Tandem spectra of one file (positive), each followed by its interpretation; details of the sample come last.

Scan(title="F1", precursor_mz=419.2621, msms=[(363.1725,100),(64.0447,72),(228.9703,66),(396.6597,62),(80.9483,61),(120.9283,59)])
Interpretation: Best ion formula, uncertain: C24H36NO5+. The selected precursor is its M+1 isotope peak. The spectrum may be mixed. It comes off at 1665 s. Energy setting: 23.

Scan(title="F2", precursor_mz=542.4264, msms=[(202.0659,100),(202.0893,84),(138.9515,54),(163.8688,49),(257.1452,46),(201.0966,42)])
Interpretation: Best ion formula, uncertain: C27H60NO9+. A better scan would help confirm this. Some main peaks are unassigned, so the spectrum may be mixed. It comes off at 1670 s. Energy setting: 23.

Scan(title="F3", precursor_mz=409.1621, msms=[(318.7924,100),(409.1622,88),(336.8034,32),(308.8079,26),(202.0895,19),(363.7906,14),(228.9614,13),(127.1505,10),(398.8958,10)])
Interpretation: Best ion formula, uncertain: C22H26NaO6+. Another ion of the same compound would help confirm this. Some main peaks are unassigned, so the spectrum may be mixed. It comes off at 1670 s. Energy setting: 23.

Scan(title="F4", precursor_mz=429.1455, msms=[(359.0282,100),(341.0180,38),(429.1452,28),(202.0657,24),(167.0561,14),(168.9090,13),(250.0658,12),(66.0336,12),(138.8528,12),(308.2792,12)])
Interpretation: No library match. Formula: undetermined. The spectrum may be mixed. It comes off at 1710 s. Energy setting: 23.

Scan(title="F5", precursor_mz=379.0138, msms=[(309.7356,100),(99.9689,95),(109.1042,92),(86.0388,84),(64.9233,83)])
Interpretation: Reads as inorganic or metal-containing ion. The spectrum may be mixed. It comes off at 1714 s. Energy setting: 23.

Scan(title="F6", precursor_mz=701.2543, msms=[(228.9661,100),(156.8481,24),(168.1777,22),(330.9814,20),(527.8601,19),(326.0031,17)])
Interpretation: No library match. Ranked ion formulas (unconfirmed): C35H40ClF2N4O7+ (score 0.84, explains 57%). The first would be C35H39ClF2N4O7 as [M+H]+. It comes off at 1743 s. Energy setting: 23.

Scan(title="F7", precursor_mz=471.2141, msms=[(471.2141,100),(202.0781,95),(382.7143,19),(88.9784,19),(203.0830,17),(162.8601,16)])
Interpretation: Best ion formula, uncertain: C25H36KO6+. It comes off at 1755 s. Energy setting: 23.
Annotated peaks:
- 88.9784 C4H2K+
- 202.0781 C16H10+•
- 471.2141 precursor

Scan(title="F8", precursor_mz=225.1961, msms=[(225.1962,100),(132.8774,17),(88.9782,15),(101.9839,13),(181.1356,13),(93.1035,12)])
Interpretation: Best ion formula, uncertain: C13H25N2O+. The spectrum may be mixed. It comes off at 1766 s. Energy setting: 23.

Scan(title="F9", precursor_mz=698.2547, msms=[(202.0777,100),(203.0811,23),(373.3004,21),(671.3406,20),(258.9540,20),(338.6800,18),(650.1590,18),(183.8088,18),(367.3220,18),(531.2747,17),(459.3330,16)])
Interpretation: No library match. Ranked ion formulas (unconfirmed): C30H46NNaO14P+ (score 0.08, explains 68%). It comes off at 1785 s. Energy setting: 23.

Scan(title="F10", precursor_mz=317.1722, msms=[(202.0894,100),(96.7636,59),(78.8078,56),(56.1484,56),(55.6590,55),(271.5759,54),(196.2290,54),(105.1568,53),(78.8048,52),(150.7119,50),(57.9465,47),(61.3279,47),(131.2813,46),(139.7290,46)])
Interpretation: Best ion formula, uncertain: C17H26NaO4+. Another ion of the same compound would help confirm this. Some main peaks are unassigned, so the spectrum may be mixed. It comes off at 1790 s. Energy setting: 23.

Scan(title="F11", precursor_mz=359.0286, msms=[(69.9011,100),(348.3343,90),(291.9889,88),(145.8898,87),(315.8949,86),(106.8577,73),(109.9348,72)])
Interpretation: Reads as inorganic or metal-containing ion. The spectrum may be mixed. It comes off at 1800 s. Energy setting: 23.

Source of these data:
Species: Homo sapiens
Instrument: Thermo Orbitrap Exploris 240
Treatment: mock infection
Strain: HFF-hTERT fibroblasts
Time: 72 hours post infection
Material: cultured fibroblast cells
Run details: sample source: Primary human fibroblast cells (HFF); infection status: Uninfected
Study: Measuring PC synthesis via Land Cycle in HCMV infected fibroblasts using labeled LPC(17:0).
